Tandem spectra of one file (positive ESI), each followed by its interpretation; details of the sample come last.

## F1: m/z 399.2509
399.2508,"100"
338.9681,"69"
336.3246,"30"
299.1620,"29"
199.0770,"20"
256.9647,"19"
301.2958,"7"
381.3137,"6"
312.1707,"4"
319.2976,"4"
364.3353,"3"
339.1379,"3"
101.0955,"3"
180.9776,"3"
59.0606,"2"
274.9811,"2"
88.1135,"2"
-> Best ion formula, uncertain: C18H40O7P+. Eluted at 118 s.

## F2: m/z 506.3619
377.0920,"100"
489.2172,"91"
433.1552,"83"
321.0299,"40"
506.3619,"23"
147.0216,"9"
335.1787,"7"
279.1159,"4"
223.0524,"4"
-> Best ion formula, uncertain: C26H53NO6P+. Some main peaks are unassigned, so the spectrum may be mixed. Eluted at 121 s.

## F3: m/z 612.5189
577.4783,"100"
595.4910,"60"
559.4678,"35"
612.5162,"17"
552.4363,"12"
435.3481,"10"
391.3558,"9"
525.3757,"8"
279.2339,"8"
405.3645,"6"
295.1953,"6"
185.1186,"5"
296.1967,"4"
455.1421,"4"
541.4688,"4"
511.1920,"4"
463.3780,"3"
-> Best ion formula, uncertain: C36H70NO6+. This ion alone may not settle the call. Eluted at 127 s.

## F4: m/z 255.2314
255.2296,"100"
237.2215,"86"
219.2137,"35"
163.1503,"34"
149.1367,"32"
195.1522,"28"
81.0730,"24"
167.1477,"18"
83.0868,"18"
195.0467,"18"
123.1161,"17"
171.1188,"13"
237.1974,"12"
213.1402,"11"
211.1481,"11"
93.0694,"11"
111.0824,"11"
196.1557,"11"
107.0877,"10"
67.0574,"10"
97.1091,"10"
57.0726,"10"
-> Precursor loses H2O to 237.2215. Fragments with one fitting formula: 83.0868 C6H11+. Eluted at 128 s.

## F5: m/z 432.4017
432.4048,"100" C25H54NO4+ (precursor)
415.2106,"92"
100.1130,"46" C6H14N+
119.0862,"42" C9H11+
135.0812,"17" C9H11O+
281.1366,"6"
102.1297,"5"
107.0861,"4" C8H11+
281.1499,"4"
397.3002,"4"
129.0556,"4" C6H9O3+
-> Best ion formula, uncertain: C25H54NO4+. Confidence 0.58. Eluted at 136 s.

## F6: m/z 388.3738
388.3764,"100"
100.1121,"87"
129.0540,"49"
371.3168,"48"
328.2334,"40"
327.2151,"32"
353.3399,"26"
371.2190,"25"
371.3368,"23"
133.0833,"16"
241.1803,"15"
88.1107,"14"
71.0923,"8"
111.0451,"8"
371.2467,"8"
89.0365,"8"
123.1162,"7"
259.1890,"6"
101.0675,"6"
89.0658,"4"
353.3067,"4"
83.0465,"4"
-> Precursor loses H2O + NH3 to 353.3399. Fragments with one fitting formula: 111.0451 C6H7O2+, 100.1121 C6H14N+. Eluted at 140 s.

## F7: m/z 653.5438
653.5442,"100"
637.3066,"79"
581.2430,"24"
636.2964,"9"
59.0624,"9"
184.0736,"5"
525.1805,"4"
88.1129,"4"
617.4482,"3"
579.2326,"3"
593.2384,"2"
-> Composition C38H73N2O6+; not identified further. This ion alone may not settle the call. Eluted at 152 s.

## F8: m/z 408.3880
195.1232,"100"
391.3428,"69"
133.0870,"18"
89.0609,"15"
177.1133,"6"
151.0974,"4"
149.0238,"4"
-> Fragments with one fitting formula: 133.0870 C6H13O3+, 89.0609 C4H9O2+. Eluted at 153 s.

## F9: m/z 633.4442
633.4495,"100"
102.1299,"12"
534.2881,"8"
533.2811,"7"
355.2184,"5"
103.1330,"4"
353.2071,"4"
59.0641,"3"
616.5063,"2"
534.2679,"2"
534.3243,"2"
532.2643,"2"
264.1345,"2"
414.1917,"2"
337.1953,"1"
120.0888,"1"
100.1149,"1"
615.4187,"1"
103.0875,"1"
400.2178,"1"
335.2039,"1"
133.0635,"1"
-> Best ion formula, uncertain: C36H66KO6+. This ion alone may not settle the call. Eluted at 154 s.

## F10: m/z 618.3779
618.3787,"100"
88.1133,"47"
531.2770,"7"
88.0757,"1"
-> Candidate ion formulas, none certain: C38H52NO6+ (89% of fragment height). Fragments with one fitting formula: 88.1133 C5H14N+. Eluted at 169 s.

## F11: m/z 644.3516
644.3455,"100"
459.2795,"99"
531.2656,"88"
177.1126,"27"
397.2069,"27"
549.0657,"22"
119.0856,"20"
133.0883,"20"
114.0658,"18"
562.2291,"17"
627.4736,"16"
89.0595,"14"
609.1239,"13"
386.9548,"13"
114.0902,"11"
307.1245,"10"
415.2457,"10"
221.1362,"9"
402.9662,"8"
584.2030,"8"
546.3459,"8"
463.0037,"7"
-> Fragments with one fitting formula: 119.0856 C9H11+, 114.0658 C4H8N3O+, 89.0595 C4H9O2+. Eluted at 170 s.

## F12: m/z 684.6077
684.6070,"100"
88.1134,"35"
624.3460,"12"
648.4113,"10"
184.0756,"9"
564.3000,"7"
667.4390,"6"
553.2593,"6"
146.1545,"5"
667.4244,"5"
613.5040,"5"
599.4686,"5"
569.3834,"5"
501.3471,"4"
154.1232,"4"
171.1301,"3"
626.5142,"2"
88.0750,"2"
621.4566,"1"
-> Fragments with one fitting formula: 146.1545 C8H20NO+, 88.1134 C5H14N+, 88.0750 C4H10NO+. Eluted at 170 s.

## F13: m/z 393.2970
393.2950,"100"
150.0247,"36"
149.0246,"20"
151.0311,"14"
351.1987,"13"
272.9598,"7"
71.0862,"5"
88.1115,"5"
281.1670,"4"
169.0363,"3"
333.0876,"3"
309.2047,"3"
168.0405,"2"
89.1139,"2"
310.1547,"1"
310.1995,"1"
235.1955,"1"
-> Fragments with one fitting formula: 88.1115 C5H14N+, 71.0862 C5H11+. Eluted at 177 s.

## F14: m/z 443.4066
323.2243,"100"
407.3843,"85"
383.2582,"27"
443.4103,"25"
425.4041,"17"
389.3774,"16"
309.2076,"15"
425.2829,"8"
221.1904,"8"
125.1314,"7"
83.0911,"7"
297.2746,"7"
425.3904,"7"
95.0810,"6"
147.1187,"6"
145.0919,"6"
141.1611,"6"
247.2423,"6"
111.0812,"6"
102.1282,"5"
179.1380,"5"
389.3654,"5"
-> Precursor loses 3 H2O to 389.3774. Fragments with one fitting formula: 111.0812 C7H11O+, 102.1282 C6H16N+. Eluted at 177 s.

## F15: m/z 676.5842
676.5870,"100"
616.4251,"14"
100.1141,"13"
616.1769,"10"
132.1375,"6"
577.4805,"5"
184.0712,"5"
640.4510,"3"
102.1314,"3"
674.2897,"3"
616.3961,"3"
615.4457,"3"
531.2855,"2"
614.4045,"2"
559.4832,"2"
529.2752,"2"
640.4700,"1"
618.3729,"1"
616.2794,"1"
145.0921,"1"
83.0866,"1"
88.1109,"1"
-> Fragments with one fitting formula: 132.1375 C7H18NO+, 83.0866 C6H11+. Eluted at 181 s.

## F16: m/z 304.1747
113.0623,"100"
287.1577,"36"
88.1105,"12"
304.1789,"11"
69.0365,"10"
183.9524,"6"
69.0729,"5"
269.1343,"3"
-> Best ion formula, uncertain: C14H26NO6+. Some main peaks are unassigned, so the spectrum may be mixed. Eluted at 184 s.

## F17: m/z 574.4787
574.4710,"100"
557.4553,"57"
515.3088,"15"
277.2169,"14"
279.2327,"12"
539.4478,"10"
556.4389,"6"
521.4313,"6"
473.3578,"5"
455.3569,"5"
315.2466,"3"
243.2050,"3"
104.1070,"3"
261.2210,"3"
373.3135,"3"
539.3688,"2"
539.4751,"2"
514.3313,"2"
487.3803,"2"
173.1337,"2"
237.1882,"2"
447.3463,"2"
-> Candidate ion formulas, none certain: C34H65NNaO4+ (59% of fragment height). Precursor loses NH3 to 557.4553. Eluted at 202 s.

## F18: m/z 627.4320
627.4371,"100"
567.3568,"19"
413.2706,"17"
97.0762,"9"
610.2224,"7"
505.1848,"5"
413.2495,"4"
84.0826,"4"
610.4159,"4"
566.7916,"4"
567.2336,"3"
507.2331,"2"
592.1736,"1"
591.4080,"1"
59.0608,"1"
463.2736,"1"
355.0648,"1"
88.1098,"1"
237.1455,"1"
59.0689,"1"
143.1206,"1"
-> Fragments with one fitting formula: 97.0762 C5H9N2+, 59.0608 C2H7N2+. Eluted at 208 s.

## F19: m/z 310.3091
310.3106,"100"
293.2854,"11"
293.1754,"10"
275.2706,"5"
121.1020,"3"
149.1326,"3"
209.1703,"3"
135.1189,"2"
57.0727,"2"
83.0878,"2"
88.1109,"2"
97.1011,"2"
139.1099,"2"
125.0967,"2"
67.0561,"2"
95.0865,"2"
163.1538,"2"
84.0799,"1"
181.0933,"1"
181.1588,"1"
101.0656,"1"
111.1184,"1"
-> Composition C20H40NO+; not identified further. Eluted at 217 s.

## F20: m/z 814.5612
814.5591,"100" C44H81NO10P+ (precursor)
796.5486,"23" C44H79NO9P+ (loss of H2O)
184.0738,"16" C5H15NO4P+
778.5369,"2" C44H77NO8P+ (loss of 2 H2O)
413.2693,"1"
414.2679,"1"
-> Best ion formula, uncertain: C44H81NO10P+. Confidence 0.83. Eluted at 224 s.

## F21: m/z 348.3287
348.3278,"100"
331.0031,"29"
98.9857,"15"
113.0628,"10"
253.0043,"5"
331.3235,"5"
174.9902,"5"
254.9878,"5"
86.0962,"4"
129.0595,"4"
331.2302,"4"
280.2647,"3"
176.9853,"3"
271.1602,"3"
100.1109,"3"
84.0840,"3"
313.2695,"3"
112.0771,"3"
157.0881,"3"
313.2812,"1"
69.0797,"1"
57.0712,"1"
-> Fragments with one fitting formula: 112.0771 C6H10NO+, 86.0962 C5H12N+. Eluted at 224 s.

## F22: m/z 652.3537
635.3239,"100" C34H53O7P2+ (loss of NH3)
579.2600,"19"
652.3511,"11" C34H56NO7P2+ (precursor)
523.2043,"11" C26H37O7P2+
467.1317,"3"
-> Best ion formula, uncertain: C34H56NO7P2+. Confidence 0.57. Eluted at 226 s.

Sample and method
Organism: Rattus norvegicus
Study design: Plasma metabolomics of rats selected for high or low response to training (HRT, LRT) or high or low intrinsic running capacity (HCR, LCR). Aged rats were trained or left untrained, and young, mature and old animals were compared.
Method: RP LC-QTOF
Material: plasma
Study: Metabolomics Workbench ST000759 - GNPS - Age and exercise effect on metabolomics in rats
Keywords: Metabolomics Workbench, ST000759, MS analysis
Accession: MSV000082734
